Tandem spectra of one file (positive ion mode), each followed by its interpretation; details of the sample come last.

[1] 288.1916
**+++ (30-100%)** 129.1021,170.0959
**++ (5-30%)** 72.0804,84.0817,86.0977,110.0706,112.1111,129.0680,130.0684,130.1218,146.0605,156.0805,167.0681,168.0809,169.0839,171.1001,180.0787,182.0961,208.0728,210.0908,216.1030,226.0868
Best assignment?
Ion C13H26N3O4+, likely [M+H]+ of C13H25N3O4; structure open. (p = 0.73). RT 2.8 min.
Annotated peaks: 72.0804 = C4H10N+; 84.0817 = C5H10N+; 86.0977 = C5H12N+; 110.0706 = C5H8N3+; 112.1111 = C7H14N+; 129.1021 = C6H13N2O+; 130.1218 = C7H16NO+; 146.0605 = C9H8NO+; 156.0805 = C11H10N+; 170.0959 = C12H12N+

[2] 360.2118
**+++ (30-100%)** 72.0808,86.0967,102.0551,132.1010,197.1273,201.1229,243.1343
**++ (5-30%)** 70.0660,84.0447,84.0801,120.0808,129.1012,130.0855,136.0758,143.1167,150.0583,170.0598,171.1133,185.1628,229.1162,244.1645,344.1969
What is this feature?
[M+H]+ of C16H29N3O6; a weak lead is Glu-Leu-Val, CC(C)CC(NC(=O)C(N)CCC(=O)O)C(=O)NC(C(=O)O)C(C)C or something close to it. (p = 0.51). RT 3.0 min.
Candidates for C16H29N3O6 [M+H]+, with the chance of each: Val-Glu-Leu, CC(C)CC(NC(=O)C(CCC(=O)O)NC(=O)C(N)C(C)C)C(=O)O 11%; Glu-Leu-Val, CC(C)CC(NC(=O)C(N)CCC(=O)O)C(=O)NC(C(=O)O)C(C)C 6%; Val-Glu-Ile, CCC(C)C(NC(=O)C(CCC(=O)O)NC(=O)C(N)C(C)C)C(=O)O 6%; Glu-Val-Leu, CC(C)CC(NC(=O)C(NC(=O)C(N)CCC(=O)O)C(C)C)C(=O)O 4%; Glu-Ile-Val, CCC(C)C(NC(=O)C(N)CCC(=O)O)C(=O)NC(C(=O)O)C(C)C 3%; other 70%
Annotated peaks: 70.0660 = C4H8N+; 72.0808 = C4H10N+; 84.0447 = C4H6NO+; 84.0801 = C5H10N+; 86.0967 = C5H12N+; 102.0551 = C4H8NO2+; 120.0808 = C8H10N+; 129.1012 = C6H13N2O+; 130.0855 = C6H12NO2+; 132.1010 = C6H14NO2+; 136.0758 = C8H10NO+; 143.1167 = C7H15N2O+; 170.0598 = C11H8NO+; 171.1133 = C8H15N2O2+; 197.1273 = C10H17N2O2+; 201.1229 = C9H17N2O3+; 229.1162 = C10H17N2O4+; 243.1343 = C11H19N2O4+; 244.1645 = C11H22N3O3+

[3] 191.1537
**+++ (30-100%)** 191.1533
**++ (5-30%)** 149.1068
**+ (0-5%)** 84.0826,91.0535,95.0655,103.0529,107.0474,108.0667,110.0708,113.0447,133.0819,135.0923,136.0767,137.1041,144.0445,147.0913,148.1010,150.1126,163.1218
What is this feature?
Best ion formula, uncertain: C12H19N2+. (p = 0.56). RT 2.7 min.
Annotated peaks: 91.0535 = C7H7+; 103.0529 = C8H7+ loss of C4H12N2; 135.0923 = C8H11N2+ loss of C4H8; 147.0913 = C9H11N2+ loss of C3H8; 149.1068 = C9H13N2+ loss of C3H6; 163.1218 = C10H15N2+ loss of C2H4; 191.1533 = precursor

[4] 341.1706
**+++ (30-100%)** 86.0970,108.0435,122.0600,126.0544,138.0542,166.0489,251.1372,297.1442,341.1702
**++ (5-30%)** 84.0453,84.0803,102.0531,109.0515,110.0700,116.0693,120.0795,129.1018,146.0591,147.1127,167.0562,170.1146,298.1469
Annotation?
Candidate ion formulas, none certain: C16H25N2O6+ (90% of fragment height). Top candidate: [M+H]+ of C16H24N2O6. Assuming C16H25N2O6+: fragments: 297.1442 C14H21N2O5+, 251.1372 C13H19N2O3+, 167.0562 C5H11O6+, 166.0489 C8H8NO3+, 147.1127 C6H15N2O2+, 146.0591 C9H8NO+, 138.0542 C7H8NO2+, 129.1018 C6H13N2O+, 126.0544 C6H8NO2+, 122.0600 C7H8NO+, 120.0795 C8H10N+, 116.0693 C5H10NO2+, 108.0435 C6H6NO+, 86.0970 C5H12N+, 84.0803 C5H10N+, 84.0453 C4H6NO+. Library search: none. RT 2.8 min.

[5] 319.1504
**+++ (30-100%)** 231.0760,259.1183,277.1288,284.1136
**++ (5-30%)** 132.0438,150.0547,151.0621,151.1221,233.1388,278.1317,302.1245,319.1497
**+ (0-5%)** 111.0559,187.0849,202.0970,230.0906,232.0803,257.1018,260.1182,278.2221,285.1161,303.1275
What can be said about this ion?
Best ion formula, uncertain: C14H19N6O3+. This scan alone may not settle the call. (p = 0.71). RT 2.6 min.
Annotated peaks: 132.0438 = C8H6NO+; 150.0547 = C8H8NO2+; 151.0621 = C6H7N4O+; 151.1221 = C9H15N2+; 231.0760 = C12H11N2O3+ loss of C2H8N4; 233.1388 = C12H17N4O+ loss of C2H2N2O2; 257.1018 = C13H13N4O2+ loss of CH6N2O; 259.1183 = C13H15N4O2+ loss of CH4N2O; 277.1288 = C13H17N4O3+ loss of CH2N2; 284.1136 = C14H14N5O2+ loss of H2O + NH3; 302.1245 = C14H16N5O3+ loss of NH3; 319.1497 = precursor

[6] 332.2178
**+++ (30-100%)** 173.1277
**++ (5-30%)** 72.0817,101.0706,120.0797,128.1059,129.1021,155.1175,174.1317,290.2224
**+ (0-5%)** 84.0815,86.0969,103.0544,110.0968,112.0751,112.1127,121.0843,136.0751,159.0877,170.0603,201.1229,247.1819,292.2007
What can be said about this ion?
Ion C15H30N3O5+, likely [M+H]+ of C15H29N3O5; structure open. (p = 0.96). RT 2.7 min.
Candidates for C15H29N3O5 [M+H]+, with the chance of each: Thr-Val-Ile, CCC(C)C(NC(=O)C(NC(=O)C(N)C(C)O)C(C)C)C(=O)O 19%; Thr-Val-Leu, CC(C)CC(NC(=O)C(NC(=O)C(N)C(C)O)C(C)C)C(=O)O 17%; other 64%
Annotated peaks: 72.0817 = C4H10N+; 84.0815 = C5H10N+; 101.0706 = C4H9N2O+; 110.0968 = C7H12N+; 120.0797 = C8H10N+; 128.1059 = C7H14NO+; 129.1021 = C6H13N2O+; 155.1175 = C8H15N2O+; 173.1277 = C8H17N2O2+

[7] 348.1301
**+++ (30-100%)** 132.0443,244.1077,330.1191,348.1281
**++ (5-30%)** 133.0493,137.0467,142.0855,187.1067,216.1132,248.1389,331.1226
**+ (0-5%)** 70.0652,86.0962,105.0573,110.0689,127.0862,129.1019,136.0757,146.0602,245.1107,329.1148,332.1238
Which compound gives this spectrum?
Mass differences fit H2O to 330.1191. No confident formula. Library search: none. RT 2.8 min.

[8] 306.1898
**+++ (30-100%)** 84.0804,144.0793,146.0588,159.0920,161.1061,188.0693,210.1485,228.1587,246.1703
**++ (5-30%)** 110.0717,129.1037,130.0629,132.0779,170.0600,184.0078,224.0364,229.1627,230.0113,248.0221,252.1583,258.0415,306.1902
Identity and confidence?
Ion C14H28NO6+, likely [M+H]+ of C14H27NO6; structure open. This scan alone may not settle the call. (p = 0.87). RT 2.9 min.
Annotated peaks: 84.0804 = C5H10N+; 144.0793 = C10H10N+; 146.0588 = C9H8NO+; 210.1485 = C12H20NO2+ loss of C2H8O4; 228.1587 = C12H22NO3+ loss of C2H6O3; 246.1703 = C12H24NO4+ loss of C2H4O2; 252.1583 = C14H22NO3+ loss of 3 H2O; 306.1902 = precursor

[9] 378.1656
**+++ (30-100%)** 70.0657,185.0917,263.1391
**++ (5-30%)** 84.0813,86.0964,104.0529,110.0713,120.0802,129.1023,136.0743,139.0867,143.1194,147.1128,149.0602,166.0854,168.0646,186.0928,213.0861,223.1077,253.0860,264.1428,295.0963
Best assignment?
Ion C18H24N3O6+, likely [M+H]+ of C18H23N3O6; structure open. (p = 0.89). RT 3.0 min.
Candidates for C18H23N3O6 [M+H]+, with the chance of each: Asp-Pro-Phe, NC(CC(=O)O)C(=O)N1CCCC1C(=O)NC(Cc1ccccc1)C(=O)O 18%; Asp-Phe-Pro, NC(CC(=O)O)C(=O)NC(Cc1ccccc1)C(=O)N1CCCC1C(=O)O 7%; Pro-Asp-Phe, O=C(O)CC(NC(=O)C1CCCN1)C(=O)NC(Cc1ccccc1)C(=O)O 4%; other 71%
Annotated peaks: 70.0657 = C4H8N+; 84.0813 = C5H10N+; 86.0964 = C5H12N+; 110.0713 = C5H8N3+; 120.0802 = C8H10N+; 129.1023 = C6H13N2O+; 136.0743 = C8H10NO+; 139.0867 = C7H11N2O+; 143.1194 = C7H15N2O+; 147.1128 = C6H15N2O2+; 149.0602 = C9H9O2+; 166.0854 = C9H12NO2+; 168.0646 = C8H10NO3+; 185.0917 = C8H13N2O3+; 213.0861 = C9H13N2O4+; 223.1077 = C11H15N2O3+; 253.0860 = C16H13O3+; 263.1391 = C14H19N2O3+

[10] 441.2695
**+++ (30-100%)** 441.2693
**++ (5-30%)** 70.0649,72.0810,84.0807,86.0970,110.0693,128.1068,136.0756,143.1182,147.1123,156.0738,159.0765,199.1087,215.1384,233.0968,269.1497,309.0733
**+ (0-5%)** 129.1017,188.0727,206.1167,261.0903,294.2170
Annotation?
By mass alone: 86.0970 C5H12N+, 84.0807 C5H10N+, 72.0810 C4H10N+, 70.0649 C4H8N+. Often a marker: 86.0970 (leucine or isoleucine immonium), 84.0807 (lysine or pipecolate immonium), 70.0649 (proline immonium); isomers are possible. No confident formula. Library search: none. RT 2.6 min.

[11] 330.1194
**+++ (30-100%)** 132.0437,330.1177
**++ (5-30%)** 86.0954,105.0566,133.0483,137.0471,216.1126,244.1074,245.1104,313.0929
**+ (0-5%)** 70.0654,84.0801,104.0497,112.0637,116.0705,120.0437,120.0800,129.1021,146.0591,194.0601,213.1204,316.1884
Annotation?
Ion C15H16N5O4+, likely [M+H]+ of C15H15N5O4; structure open. This scan alone may not settle the call. (p = 0.70). RT 2.8 min.
Annotated peaks: 104.0497 = C7H6N+; 132.0437 = C8H6NO+; 216.1126 = C12H14N3O+; 244.1074 = C13H14N3O2+ loss of C2H2N2O2; 313.0929 = C15H13N4O4+ loss of NH3; 330.1177 = precursor

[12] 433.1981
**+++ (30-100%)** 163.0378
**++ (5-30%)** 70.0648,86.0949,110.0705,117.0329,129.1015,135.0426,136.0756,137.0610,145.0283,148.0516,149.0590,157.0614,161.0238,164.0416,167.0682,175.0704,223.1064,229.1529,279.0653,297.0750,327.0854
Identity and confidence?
By mass alone: 86.0949 C5H12N+, 70.0648 C4H8N+. No confident formula. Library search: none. RT 2.6 min.

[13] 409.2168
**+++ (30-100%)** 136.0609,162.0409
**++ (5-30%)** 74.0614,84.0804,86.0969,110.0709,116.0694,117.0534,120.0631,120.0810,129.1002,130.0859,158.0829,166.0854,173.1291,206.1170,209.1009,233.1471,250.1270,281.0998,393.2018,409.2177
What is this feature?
Ion C17H33N2O9+, likely [M+H]+ of C17H32N2O9; structure open. This scan alone may not settle the call. (p = 0.78). RT 2.7 min.
Annotated peaks: 74.0614 = C3H8NO+; 84.0804 = C5H10N+; 86.0969 = C5H12N+; 116.0694 = C5H10NO2+; 117.0534 = C5H9O3+; 120.0810 = C8H10N+; 130.0859 = C6H12NO2+; 136.0609 = C4H10NO4+; 162.0409 = C5H8NO5+; 166.0854 = C9H12NO2+; 173.1291 = C8H17N2O2+; 206.1170 = C12H16NO2+; 209.1009 = C8H17O6+; 233.1471 = C10H21N2O4+; 250.1270 = C10H20NO6+; 409.2177 = precursor

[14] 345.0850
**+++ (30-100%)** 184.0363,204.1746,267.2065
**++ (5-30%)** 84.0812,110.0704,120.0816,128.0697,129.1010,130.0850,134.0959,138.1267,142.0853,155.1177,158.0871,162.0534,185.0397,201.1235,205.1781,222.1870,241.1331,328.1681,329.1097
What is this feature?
Composition C18H14N2NaO4+; not identified further. This ion alone may not settle the call. Much of the strong signal is not assigned to this ion. RT 2.9 min.

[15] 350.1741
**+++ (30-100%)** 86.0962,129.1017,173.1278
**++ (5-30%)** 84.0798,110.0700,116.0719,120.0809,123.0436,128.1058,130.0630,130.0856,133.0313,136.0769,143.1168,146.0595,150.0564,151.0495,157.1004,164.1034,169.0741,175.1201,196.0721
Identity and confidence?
Ion C14H28N3O5S+, likely [M+H]+ of C14H27N3O5S; structure open. Class: Carboxylic acids and derivatives. (p = 0.95). RT 2.7 min.
Candidates for C14H27N3O5S [M+H]+, with the chance of each: Ser-Leu-Met, CSCCC(NC(=O)C(CC(C)C)NC(=O)C(N)CO)C(=O)O 6%; Ser-Ile-Met, CCC(C)C(NC(=O)C(N)CO)C(=O)NC(CCSC)C(=O)O 5%; other 89%
Annotated peaks: 84.0798 = C5H10N+; 86.0962 = C5H12N+; 110.0700 = C5H8N3+; 116.0719 = C5H10NO2+; 120.0809 = C8H10N+; 123.0436 = C7H7O2+; 128.1058 = C7H14NO+; 129.1017 = C6H13N2O+; 130.0856 = C6H12NO2+; 133.0313 = C5H9O2S+; 136.0769 = C8H10NO+; 143.1168 = C7H15N2O+; 146.0595 = C9H8NO+; 150.0564 = C8H8NO2+; 151.0495 = C7H7N2O2+; 157.1004 = C12H13+; 164.1034 = C5H14N3O3+; 173.1278 = C8H17N2O2+

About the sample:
Sample origin: Mus musculus
Acquired on: maXis
Preparation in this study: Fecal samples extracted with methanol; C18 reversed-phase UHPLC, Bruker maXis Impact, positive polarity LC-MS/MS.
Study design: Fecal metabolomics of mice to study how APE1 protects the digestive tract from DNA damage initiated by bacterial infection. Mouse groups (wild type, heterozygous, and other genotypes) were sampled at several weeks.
Extract: methanol
Method: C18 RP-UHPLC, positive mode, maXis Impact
Material: feces
Project: SEED Mouse Fecal
MassIVE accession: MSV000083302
